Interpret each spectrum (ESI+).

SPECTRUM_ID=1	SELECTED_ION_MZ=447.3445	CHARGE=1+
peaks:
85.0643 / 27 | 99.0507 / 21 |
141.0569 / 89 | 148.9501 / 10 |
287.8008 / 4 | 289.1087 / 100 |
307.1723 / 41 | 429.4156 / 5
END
Ion formula probably C28H47O4+. A better scan would help confirm this. Some main peaks are unassigned, so the spectrum may be mixed. RT 52.0 min.

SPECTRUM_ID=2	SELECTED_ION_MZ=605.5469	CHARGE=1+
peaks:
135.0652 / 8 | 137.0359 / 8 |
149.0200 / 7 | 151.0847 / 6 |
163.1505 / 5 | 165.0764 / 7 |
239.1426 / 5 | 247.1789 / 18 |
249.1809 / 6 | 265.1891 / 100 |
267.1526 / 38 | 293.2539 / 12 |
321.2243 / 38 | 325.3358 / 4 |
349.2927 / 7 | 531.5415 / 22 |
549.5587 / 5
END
Ion formula probably C39H73O4+. RT 52.7 min.

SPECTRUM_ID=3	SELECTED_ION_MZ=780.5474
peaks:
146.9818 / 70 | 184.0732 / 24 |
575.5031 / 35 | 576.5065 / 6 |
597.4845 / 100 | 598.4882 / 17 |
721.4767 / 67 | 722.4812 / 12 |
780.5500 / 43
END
A weak lead: PC 34:2, C42H80NO8P, [M+Na]+. RT 52.4 min.
Assigned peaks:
146.9818 C2H5NaO4P+
575.5031 C37H67O4+
721.4767 C39H71NaO8P+ (C3H9N lost)
780.5500 C42H80NNaO8P+ (precursor)

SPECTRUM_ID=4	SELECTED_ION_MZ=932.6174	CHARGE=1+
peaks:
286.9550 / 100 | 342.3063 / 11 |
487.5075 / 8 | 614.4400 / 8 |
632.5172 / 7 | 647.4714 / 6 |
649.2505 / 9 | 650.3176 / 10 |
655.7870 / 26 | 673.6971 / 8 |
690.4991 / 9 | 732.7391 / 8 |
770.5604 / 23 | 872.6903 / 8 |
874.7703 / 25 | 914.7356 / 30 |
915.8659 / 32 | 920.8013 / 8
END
Ion formula probably C49H91NO13P+. Some main peaks are unassigned, so the spectrum may be mixed. RT 52.8 min.

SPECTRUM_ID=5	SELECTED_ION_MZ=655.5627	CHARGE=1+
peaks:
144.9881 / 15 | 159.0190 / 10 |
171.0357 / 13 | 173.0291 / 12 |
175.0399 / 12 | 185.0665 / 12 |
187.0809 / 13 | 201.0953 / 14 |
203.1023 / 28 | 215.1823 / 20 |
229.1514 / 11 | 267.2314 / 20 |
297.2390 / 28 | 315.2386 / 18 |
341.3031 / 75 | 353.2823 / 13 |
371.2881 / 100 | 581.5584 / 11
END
Ion formula probably C43H75O4+. Some main peaks are unassigned, so the spectrum may be mixed. RT 52.8 min.

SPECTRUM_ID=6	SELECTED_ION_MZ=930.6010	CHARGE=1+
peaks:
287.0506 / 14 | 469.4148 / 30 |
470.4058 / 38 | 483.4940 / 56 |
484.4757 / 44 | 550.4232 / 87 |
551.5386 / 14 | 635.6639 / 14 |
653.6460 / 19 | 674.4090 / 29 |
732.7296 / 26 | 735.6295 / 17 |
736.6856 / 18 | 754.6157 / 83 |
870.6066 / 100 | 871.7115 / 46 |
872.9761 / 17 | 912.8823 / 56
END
Ion formula probably C49H89NO13P+. RT 52.2 min.

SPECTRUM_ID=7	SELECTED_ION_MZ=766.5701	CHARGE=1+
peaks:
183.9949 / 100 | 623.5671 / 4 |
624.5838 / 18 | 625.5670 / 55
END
Likely the lipid PC 36:3 (C44H82NO8P, [M+H-H2O]+). RT 52.8 min.
Assigned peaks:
625.5670 C39H78O3P+

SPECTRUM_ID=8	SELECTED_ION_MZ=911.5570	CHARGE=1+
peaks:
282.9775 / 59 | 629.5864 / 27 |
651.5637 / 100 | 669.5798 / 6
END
Ion C47H85NaO13P+, likely [M+Na]+ of C47H85O13P; structure open. A better scan would help confirm this. RT 51.6 min.
Assigned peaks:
629.5864 C42H77O3+

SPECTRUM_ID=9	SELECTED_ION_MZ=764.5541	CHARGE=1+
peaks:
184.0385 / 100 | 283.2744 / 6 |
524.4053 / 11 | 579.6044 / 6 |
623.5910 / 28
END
A weak lead: PC O-36:6, C44H78NO7P, [M+H]+. A better scan would help confirm this. RT 52.2 min.
Assigned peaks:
184.0385 C11H6NO2+
524.4053 C27H59NO6P+

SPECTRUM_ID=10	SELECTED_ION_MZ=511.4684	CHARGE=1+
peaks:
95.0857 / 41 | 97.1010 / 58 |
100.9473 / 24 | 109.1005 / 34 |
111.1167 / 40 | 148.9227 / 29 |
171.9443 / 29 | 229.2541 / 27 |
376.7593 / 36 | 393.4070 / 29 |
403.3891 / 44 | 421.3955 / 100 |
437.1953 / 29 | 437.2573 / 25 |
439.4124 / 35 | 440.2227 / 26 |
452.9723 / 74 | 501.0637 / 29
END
Ion formula probably C32H63O4+. A better scan would help confirm this. RT 51.4 min.

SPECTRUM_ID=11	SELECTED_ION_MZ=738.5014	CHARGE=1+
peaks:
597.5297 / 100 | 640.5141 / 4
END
The ion is C41H73NO8P+. A better scan would help confirm this. RT 51.3 min.

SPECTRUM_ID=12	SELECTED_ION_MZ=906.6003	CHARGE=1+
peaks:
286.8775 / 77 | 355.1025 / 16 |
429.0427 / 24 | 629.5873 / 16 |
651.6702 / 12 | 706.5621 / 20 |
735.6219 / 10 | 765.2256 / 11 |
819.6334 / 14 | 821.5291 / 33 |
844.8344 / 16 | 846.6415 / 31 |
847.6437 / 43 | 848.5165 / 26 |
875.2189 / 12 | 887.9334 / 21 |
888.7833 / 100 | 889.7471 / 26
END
Ion formula probably C47H89NO13P+. A better scan would help confirm this. RT 51.5 min.

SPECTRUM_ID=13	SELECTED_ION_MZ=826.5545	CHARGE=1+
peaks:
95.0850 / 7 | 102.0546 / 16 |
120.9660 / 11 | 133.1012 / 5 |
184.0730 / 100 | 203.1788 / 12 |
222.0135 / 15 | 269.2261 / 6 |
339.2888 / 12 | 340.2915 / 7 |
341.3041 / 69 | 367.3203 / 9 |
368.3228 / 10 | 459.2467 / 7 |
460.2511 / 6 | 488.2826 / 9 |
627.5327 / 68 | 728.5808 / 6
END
Ion C45H81NO10P+, likely [M+H]+ of C45H80NO10P; structure open. RT 51.6 min.
Ranked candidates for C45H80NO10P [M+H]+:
CCCCCC=CCC=CCC=CCC=CCCCC(=O)OC(COC(=O)CCCCCCCCCCCCCCCCC)COP(=O)(O)OCCNCC(=O)O: 0.14
other: 0.86
Assigned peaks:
95.0850 C7H11+
102.0546 C4H8NO2+
133.1012 C10H13+
184.0730 C5H15NO4P+
203.1788 C15H23+
269.2261 C20H29+
339.2888 C21H39O3+
341.3041 C21H41O3+
367.3203 C23H43O3+
627.5327 C41H71O4+
728.5808 C45H78NO6+ (H3PO4 lost)

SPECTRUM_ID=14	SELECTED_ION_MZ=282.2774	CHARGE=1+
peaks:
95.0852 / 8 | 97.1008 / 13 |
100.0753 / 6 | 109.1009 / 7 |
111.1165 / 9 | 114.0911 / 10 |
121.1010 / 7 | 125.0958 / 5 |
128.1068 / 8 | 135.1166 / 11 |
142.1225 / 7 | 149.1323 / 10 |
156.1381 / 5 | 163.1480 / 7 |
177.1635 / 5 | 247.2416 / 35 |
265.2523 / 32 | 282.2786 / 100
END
A weak lead: FA 18:1 amide, C18H35NO, [M+H]+. RT 51.4 min.
Assigned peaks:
95.0852 C7H11+
97.1008 C7H13+
100.0753 C5H10NO+
109.1009 C8H13+
111.1165 C8H15+
114.0911 C6H12NO+
121.1010 C9H13+
125.0958 C8H13O+
128.1068 C7H14NO+
135.1166 C10H15+
142.1225 C8H16NO+
149.1323 C11H17+
156.1381 C9H18NO+
247.2416 C18H31+ (H2O + NH3 lost)
265.2523 C18H33O+ (NH3 lost)
282.2786 C18H36NO+ (precursor)

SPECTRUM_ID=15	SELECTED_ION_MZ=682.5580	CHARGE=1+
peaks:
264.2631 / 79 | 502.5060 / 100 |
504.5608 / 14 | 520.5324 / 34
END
Likely inorganic or metal-containing ion. RT 52.3 min.

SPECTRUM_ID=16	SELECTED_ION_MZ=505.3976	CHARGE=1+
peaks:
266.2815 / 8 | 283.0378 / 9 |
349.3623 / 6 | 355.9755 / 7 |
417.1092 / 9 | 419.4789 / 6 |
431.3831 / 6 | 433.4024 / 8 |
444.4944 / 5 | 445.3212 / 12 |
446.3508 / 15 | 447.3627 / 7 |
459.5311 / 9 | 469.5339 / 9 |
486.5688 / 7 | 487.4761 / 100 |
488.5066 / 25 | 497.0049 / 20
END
Ion formula probably C30H53N2O4+. A better scan would help confirm this. RT 52.0 min.

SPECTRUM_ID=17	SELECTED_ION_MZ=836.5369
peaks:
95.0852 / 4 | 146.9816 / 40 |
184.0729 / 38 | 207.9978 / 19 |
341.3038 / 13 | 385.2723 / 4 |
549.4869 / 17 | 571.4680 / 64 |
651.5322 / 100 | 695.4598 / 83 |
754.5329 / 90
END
Ion formula probably C46H79NO10P+. RT 52.2 min.

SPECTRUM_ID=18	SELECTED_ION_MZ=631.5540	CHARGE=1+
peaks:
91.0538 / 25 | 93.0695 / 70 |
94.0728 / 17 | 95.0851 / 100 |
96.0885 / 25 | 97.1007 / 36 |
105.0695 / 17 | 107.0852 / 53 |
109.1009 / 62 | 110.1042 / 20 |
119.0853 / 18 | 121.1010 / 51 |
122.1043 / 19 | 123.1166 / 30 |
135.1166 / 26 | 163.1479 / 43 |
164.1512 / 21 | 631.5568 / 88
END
Low-mass fragments fit 163.1479 C12H19+, 135.1166 C10H15+, 123.1166 C9H15+, 121.1010 C9H13+, 119.0853 C9H11+, 109.1009 C8H13+, 107.0852 C8H11+, 105.0695 C8H9+, 97.1007 C7H13+, 95.0851 C7H11+, 93.0695 C7H9+, 91.0538 C7H7+. Commonly read as 91.0538 (benzyl or tropylium), though other structures fit. RT 51.7 min.

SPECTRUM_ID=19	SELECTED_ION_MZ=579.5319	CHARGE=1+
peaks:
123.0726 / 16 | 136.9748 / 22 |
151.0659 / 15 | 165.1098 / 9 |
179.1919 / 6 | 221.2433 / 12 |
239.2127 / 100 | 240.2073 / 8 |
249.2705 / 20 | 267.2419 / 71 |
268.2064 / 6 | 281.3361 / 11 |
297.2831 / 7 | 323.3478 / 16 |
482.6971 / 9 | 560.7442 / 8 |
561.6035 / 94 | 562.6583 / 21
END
The ion is C37H71O4+. A better scan would help confirm this. RT 52.5 min.

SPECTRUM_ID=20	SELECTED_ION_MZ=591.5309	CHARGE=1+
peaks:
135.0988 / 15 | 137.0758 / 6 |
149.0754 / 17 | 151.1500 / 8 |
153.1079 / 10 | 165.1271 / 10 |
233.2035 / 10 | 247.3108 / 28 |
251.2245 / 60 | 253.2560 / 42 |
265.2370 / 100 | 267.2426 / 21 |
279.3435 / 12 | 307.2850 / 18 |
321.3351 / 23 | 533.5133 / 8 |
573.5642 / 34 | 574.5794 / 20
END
Ion formula probably C38H71O4+. A better scan would help confirm this. RT 51.3 min.

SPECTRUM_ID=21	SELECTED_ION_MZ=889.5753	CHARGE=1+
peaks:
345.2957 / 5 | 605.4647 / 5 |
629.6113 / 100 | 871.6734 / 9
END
Likely the lipid PI 38:3 (C47H85O13P, [M+H]+). A better scan would help confirm this. RT 51.7 min.

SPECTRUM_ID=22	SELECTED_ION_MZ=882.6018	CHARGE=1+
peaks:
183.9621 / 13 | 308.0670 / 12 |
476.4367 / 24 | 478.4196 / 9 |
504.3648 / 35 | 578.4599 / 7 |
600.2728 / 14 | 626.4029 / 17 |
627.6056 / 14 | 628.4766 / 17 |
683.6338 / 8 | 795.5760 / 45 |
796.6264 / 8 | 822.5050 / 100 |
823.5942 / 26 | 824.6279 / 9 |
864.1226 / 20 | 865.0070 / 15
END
Ion formula probably C45H89NO13P+. This ion alone may not settle the call. RT 52.7 min.

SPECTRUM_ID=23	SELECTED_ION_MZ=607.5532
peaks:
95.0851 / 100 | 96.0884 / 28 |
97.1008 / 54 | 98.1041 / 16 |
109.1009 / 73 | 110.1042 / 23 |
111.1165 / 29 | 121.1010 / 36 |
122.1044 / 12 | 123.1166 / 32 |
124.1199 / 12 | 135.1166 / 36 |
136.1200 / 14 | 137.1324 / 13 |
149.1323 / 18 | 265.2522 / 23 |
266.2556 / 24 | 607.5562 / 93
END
Low-mass fragments fit 149.1323 C11H17+, 137.1324 C10H17+, 135.1166 C10H15+, 123.1166 C9H15+, 121.1010 C9H13+, 111.1165 C8H15+, 109.1009 C8H13+, 97.1008 C7H13+, 95.0851 C7H11+. Ranked ion formulas (unconfirmed): C41H71N2O+, score 0.18. RT 52.9 min.

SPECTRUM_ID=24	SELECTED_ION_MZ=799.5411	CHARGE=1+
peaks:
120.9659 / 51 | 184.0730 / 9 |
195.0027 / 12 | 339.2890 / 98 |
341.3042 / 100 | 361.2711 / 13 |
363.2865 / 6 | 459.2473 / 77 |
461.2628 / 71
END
Ion formula probably C42H81NaO10P+. RT 51.7 min.
Assigned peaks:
195.0027 C3H9NaO6P+
339.2890 C21H39O3+
341.3042 C21H41O3+
361.2711 C21H38NaO3+
363.2865 C21H40NaO3+
459.2473 C21H41NaO7P+
461.2628 C21H43NaO7P+

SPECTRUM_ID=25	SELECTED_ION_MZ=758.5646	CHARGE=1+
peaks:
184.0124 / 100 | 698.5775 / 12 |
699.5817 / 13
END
The ion is C42H81NO8P+. A better scan would help confirm this. RT 52.2 min.

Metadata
Sample origin: Homo sapiens
Mass spectrometer: LTQ Orbitrap Velos
Sample metadata: treatment: mock infection; material: Calu-3 2B4 cells; time: 3 hours; method: lipidomics, positive mode
Title: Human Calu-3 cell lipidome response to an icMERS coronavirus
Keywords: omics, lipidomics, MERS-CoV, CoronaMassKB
